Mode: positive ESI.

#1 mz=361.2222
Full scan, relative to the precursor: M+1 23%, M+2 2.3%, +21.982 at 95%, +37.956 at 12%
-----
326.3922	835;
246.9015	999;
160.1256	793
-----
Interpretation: Best ion formula, uncertain: C18H33O7+. Another ion of the same compound would help confirm this. RT 218 s. Energy setting: 23.

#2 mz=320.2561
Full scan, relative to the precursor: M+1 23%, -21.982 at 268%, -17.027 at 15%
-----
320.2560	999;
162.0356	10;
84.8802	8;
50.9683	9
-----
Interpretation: Ion formula C18H35NNaO2+; adduct and structure open. Another ion of the same compound would help confirm this. RT 230 s. Energy setting: 23.

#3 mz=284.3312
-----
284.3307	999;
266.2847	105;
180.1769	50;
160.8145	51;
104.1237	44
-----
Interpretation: Best ion formula, uncertain: C19H42N+. The spectrum may be mixed. RT 217 s. Energy setting: 23.

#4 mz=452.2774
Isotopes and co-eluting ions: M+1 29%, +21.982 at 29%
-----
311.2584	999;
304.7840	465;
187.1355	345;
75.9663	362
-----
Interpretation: Ion C21H43NO7P+, likely [M+H]+ of C21H42NO7P; structure open. Likely class: Glycerophospholipids. RT 227 s. Energy setting: 23.
Peak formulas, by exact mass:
- m/z 311.2584 C19H35O3+
- m/z 187.1355 C13H17N+•

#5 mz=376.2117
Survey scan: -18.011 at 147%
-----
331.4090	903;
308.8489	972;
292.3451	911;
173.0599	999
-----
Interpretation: Best ion formula, uncertain: C21H30NO5+. Much of the strong signal is not assigned to this ion. RT 230 s. Energy setting: 23.

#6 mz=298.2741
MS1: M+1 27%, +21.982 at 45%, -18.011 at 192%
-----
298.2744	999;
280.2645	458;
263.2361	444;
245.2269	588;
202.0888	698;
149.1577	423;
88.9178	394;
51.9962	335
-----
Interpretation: Ion formula C18H36NO2+; adduct and structure open. RT 218 s. Energy setting: 23.

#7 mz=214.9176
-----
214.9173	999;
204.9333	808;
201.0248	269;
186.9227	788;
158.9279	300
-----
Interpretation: Best ion formula, uncertain: C5HClNaO4S+. RT 225 s. Energy setting: 23.
Peak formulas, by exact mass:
- m/z 214.9173 C5HClNaO4S+ precursor
- m/z 186.9227 C4HClNaO3S+ (CO lost)
- m/z 158.9279 C3HClNaO2S+ (C2O2 lost)

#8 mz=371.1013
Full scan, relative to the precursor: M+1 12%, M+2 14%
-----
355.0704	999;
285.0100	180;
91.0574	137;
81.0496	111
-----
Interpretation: Likely siloxane background ion. A better scan would help confirm this. RT 228 s. Energy setting: 23.

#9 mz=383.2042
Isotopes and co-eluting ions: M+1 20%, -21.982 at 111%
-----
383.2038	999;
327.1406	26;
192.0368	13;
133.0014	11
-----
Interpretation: Tentatively Tributyl citrate, CCCCOC(=O)CC(O)(CC(=O)OCCCC)C(=O)OCCCC (C18H32O7, [M+Na]+). RT 229 s. Energy setting: 23.
Chance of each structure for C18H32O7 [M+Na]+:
- Tributyl citrate, CCCCOC(=O)CC(O)(CC(=O)OCCCC)C(=O)OCCCC: 51%
- none of these: 49%
Peak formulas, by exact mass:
- m/z 383.2038 C18H32NaO7+ precursor
- m/z 327.1406 C14H24NaO7+ (C4H8 lost)

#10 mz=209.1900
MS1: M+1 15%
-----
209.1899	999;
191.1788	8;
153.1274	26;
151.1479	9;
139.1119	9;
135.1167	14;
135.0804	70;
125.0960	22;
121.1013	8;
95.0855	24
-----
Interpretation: Ion formula C14H25O+; adduct and structure open. RT 219 s. Energy setting: 23.
Chance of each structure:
- 2,4,7,9-Tetramethyl-5-decyne-4,7-diol, CC(C)CC(C)(O)C#CC(C)(O)CC(C)C as [M+H-H2O]+: 30%
- 1,3a,7,7,7a-pentamethyl-3,4,5,6-tetrahydro-1H-inden-2-one, CC1C(=O)CC2(C)CCCC(C)(C)C12C as [M+H]+: 6%
- 2-hexyl-4,4-dimethylcyclohex-2-en-1-one, CCCCCCC1=CC(C)(C)CCC1=O as [M+H]+: 3%
- 3-hexyl-5,5-dimethylcyclohex-2-en-1-one, CCCCCCC1=CC(=O)CC(C)(C)C1 as [M+H]+: 3%
- none of these: 58%
Peak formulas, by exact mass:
- m/z 209.1899 C14H25O+ precursor
- m/z 191.1788 C14H23+ (H2O lost)
- m/z 153.1274 C10H17O+ (C4H8 lost)
- m/z 151.1479 C11H19+ (C3H6O lost)
- m/z 139.1119 C9H15O+ (C5H10 lost)
- m/z 135.1167 C10H15+ (C4H10O lost)
- m/z 125.0960 C8H13O+ (C6H12 lost)
- m/z 121.1013 C9H13+ (C5H12O lost)
- m/z 95.0855 C7H11+

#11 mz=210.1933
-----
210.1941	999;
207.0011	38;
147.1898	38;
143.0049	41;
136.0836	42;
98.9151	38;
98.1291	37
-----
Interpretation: Ion formula C14H25O+; adduct and structure open. The selected precursor is its M+1 isotope peak. RT 219 s. Energy setting: 23.

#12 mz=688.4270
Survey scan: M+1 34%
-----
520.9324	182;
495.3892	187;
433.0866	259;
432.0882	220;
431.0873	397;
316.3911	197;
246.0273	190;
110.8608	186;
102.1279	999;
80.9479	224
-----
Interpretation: No formula scored well. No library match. RT 222 s. Energy setting: 23.

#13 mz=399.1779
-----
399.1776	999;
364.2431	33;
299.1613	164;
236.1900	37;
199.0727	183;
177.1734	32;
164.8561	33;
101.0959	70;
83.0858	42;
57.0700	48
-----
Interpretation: Best ion formula, uncertain: C21H28NaO6+. A better scan would help confirm this. The spectrum may be mixed. RT 221 s. Energy setting: 23.
Peak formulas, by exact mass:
- m/z 399.1776 C21H28NaO6+ precursor
- m/z 299.1613 C17H24NaO3+
- m/z 199.0727 C11H12NaO2+
- m/z 101.0959 C6H13O+
- m/z 83.0858 C6H11+
- m/z 57.0700 C4H9+

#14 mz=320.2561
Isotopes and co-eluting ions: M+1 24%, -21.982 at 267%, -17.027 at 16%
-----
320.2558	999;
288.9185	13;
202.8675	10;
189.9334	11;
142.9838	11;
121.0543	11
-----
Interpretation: Ion formula C18H35NNaO2+; adduct and structure open. Another ion of the same compound would help confirm this. RT 219 s. Energy setting: 23.

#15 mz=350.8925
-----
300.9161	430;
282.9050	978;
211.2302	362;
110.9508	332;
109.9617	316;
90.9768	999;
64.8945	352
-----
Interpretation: Likely inorganic or metal-containing ion. RT 221 s. Energy setting: 23.

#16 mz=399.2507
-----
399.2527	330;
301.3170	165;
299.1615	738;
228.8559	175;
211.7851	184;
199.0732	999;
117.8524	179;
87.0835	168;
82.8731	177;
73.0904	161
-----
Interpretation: Tentatively Tri(butoxyethyl)phosphate, CCCCOCCOP(=O)(OCCOCCCC)OCCOCCCC (C18H39O7P, [M+H]+). Likely class: Organic phosphoric acids and derivatives. The spectrum may be mixed. RT 222 s. Energy setting: 23.
Chance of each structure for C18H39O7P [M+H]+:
- Tri(butoxyethyl)phosphate, CCCCOCCOP(=O)(OCCOCCCC)OCCOCCCC: 60%
- tris[1-(2-methylpropoxy)ethyl] phosphate, CC(C)COC(C)OP(=O)(OC(C)OCC(C)C)OC(C)OCC(C)C: 7%
- tris(1-propoxypropyl) phosphate, CCCOC(CC)OP(=O)(OC(CC)OCCC)OC(CC)OCCC: 7%
- none of these: 26%
Peak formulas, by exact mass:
- m/z 399.2527 C18H40O7P+ precursor
- m/z 299.1615 C12H28O6P+
- m/z 199.0732 C6H16O5P+

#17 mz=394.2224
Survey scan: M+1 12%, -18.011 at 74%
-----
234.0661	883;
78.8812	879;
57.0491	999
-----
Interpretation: Best ion formula, uncertain: C21H32NO6+. Another ion of the same compound would help confirm this. RT 230 s. Energy setting: 23.

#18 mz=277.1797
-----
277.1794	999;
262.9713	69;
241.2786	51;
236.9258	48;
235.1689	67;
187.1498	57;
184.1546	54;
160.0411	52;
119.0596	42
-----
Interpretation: Best ion formula, uncertain: C17H25O3+. A better scan would help confirm this. RT 226 s. Energy setting: 23.

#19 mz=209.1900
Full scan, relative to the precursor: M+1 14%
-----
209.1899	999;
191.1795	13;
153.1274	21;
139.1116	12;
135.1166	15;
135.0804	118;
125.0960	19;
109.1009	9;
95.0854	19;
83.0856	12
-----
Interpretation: Ion formula C14H25O+; adduct and structure open. RT 229 s. Energy setting: 23.

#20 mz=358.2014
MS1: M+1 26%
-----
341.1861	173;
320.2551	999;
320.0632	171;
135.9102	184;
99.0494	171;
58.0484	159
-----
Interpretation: Best ion formula, uncertain: C21H28NO4+. A better scan would help confirm this. Much of the strong signal is not assigned to this ion. RT 224 s. Energy setting: 23.

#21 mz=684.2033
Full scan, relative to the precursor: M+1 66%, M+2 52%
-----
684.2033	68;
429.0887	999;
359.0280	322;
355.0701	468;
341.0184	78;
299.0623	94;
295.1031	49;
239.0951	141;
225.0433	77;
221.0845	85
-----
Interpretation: Likely siloxane background ion. RT 228 s. Energy setting: 23.

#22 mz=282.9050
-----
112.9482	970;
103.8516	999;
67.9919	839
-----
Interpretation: Best ion formula, uncertain: C8H5KO3PS2+. A better scan would help confirm this. The spectrum may be mixed. RT 221 s. Energy setting: 23.

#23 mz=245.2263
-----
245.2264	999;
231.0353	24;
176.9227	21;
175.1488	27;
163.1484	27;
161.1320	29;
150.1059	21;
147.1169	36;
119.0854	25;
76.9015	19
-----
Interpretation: Best ion formula, uncertain: C18H29+. RT 220 s. Energy setting: 23.
Peak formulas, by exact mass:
- m/z 245.2264 C18H29+ precursor
- m/z 175.1488 C13H19+ (C5H10 lost)
- m/z 163.1484 C12H19+ (C6H10 lost)
- m/z 161.1320 C12H17+ (C6H12 lost)
- m/z 147.1169 C11H15+ (C7H14 lost)
- m/z 119.0854 C9H11+

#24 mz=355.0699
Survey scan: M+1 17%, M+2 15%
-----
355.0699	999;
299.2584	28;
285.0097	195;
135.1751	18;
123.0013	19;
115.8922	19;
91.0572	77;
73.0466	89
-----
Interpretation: Likely siloxane background ion. RT 231 s. Energy setting: 23.

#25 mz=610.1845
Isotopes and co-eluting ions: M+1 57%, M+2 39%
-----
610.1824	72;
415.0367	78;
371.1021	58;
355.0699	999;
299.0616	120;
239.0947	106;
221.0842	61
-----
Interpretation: Likely siloxane background ion. RT 220 s. Energy setting: 23.

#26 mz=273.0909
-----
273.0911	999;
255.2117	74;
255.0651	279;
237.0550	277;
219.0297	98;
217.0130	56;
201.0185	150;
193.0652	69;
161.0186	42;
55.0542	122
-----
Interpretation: Best ion formula, uncertain: C19H13O2+. A better scan would help confirm this. The spectrum may be mixed. RT 220 s. Energy setting: 23.

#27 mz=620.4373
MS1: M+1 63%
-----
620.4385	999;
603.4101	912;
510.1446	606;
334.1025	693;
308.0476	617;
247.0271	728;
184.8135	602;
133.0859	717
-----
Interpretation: Best ion formula, uncertain: C32H62NO10+. A better scan would help confirm this. RT 223 s. Energy setting: 23.

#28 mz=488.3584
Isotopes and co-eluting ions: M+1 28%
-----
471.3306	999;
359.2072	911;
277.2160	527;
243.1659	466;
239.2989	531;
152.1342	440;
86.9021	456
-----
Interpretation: Best ion formula, uncertain: C26H50NO7+. A better scan would help confirm this. Much of the strong signal is not assigned to this ion. RT 218 s. Energy setting: 23.

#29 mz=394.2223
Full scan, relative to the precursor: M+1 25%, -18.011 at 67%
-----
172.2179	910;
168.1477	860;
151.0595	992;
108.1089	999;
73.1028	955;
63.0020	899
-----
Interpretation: Best ion formula, uncertain: C21H32NO6+. Another ion of the same compound would help confirm this. RT 219 s. Energy setting: 23.

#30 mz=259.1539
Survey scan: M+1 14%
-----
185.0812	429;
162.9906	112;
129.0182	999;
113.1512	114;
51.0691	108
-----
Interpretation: Best ion formula, uncertain: C13H23O5+. RT 227 s. Energy setting: 23.
Chance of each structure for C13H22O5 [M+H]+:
- ditert-butyl 3-oxopentanedioate, CC(C)(C)OC(=O)CC(=O)CC(=O)OC(C)(C)C: 15%
- ditert-butyl 2-oxopentanedioate, CC(C)(C)OC(=O)CCC(=O)C(=O)OC(C)(C)C: 4%
- none of these: 81%
Peak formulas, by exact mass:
- m/z 185.0812 C9H13O4+ (C4H10O lost)
- m/z 129.0182 C5H5O4+

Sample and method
Source: Homo sapiens
MS platform: Thermo Orbitrap Exploris 240
Study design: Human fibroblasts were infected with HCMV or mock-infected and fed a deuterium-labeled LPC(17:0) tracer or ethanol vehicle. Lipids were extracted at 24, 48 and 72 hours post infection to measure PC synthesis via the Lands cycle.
Material: cultured fibroblast cells
Treatment: HCMV infection (TB40/E-GFP)
Strain: HFF-hTERT fibroblasts
Time: 72 hours post infection
Sample: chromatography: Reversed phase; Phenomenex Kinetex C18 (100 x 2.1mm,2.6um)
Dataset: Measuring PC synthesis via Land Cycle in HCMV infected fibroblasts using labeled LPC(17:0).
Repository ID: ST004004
